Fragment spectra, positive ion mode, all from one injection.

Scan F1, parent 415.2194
70.066 49% C4H8N+; 72.081 21% C4H10N+
84.081 38% C5H10N+; 86.097 90% C5H12N+
116.071 36% C5H10NO2+; 142.086 14% C7H12NO2+
159.059 24%; 187.071 13% C7H11N2O4+
261.126 18%; 317.153 100%
Result: Tentative composition C18H31N4O7+. This scan alone may not settle the call. Retention time: 2.3 min.

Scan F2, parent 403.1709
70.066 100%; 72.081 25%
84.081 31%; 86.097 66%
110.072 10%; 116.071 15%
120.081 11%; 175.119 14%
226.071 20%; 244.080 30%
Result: Low-mass fragments fit 120.081 C8H10N+, 116.071 C5H10NO2+, 110.072 C5H8N3+, 86.097 C5H12N+, 84.081 C5H10N+, 72.081 C4H10N+, 70.066 C4H8N+. Commonly read as 86.097 (leucine or isoleucine immonium), 84.081 (lysine or pipecolate immonium), 70.066 (proline immonium), though other structures fit. Retention time: 2.6 min.

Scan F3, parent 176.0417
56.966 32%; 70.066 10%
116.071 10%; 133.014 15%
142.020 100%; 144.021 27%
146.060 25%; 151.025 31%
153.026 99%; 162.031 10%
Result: No confident match or formula. Retention time: 1.6 min.

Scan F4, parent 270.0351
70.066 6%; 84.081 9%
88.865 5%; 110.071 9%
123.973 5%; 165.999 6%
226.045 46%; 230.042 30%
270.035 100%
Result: Unassigned. Retention time: 1.5 min.

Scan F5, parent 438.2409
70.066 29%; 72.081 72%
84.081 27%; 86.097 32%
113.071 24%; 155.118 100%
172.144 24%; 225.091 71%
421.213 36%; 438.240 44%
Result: Ranked ion formulas (unconfirmed): C22H36N3O4S+ (80% of fragment height). If C22H36N3O4S+: main product ions: 172.144 C8H18N3O+, 155.118 C8H15N2O+, 113.071 C5H9N2O+, 86.097 C5H12N+, 84.081 C5H10N+, 72.081 C4H10N+, 70.066 C4H8N+. Retention time: 2.5 min.

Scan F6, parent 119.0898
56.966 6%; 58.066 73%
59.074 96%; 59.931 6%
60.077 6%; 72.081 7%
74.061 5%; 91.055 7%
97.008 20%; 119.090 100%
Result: Unassigned. Retention time: 1.6 min.

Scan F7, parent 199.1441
70.066 33% C4H8N+; 72.081 70% C4H10N+
84.081 80% C5H10N+; 86.097 100% C5H12N+
140.107 46% C8H14NO+; 154.086 34% C8H12NO2+
156.010 39%; 163.086 40%
172.005 40%; 182.081 32%
Result: Tentative composition C10H19N2O2+. Retention time: 0.5 min.

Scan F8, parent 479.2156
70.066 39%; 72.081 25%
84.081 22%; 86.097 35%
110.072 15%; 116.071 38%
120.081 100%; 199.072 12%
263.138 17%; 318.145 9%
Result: Low-mass fragments fit 120.081 C8H10N+, 116.071 C5H10NO2+, 110.072 C5H8N3+, 86.097 C5H12N+, 84.081 C5H10N+. Commonly read as 120.081 (phenylalanine immonium), 110.072 (histidine immonium), 86.097 (leucine or isoleucine immonium), though other structures fit. Retention time: 2.5 min.

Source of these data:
Organism: Rattus norvegicus
MS platform: Q Exactive
Latitude and longitude as deposited: 42.06 N, 87.67 W
Extract: methanol-water methanol-water (1:1)
Method: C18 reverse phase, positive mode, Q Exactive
Material: feces
Treatment: control diet
Strain: Sprague Dawley
Time: time point 1
Dataset: ONR Primary - Stool and Plasma
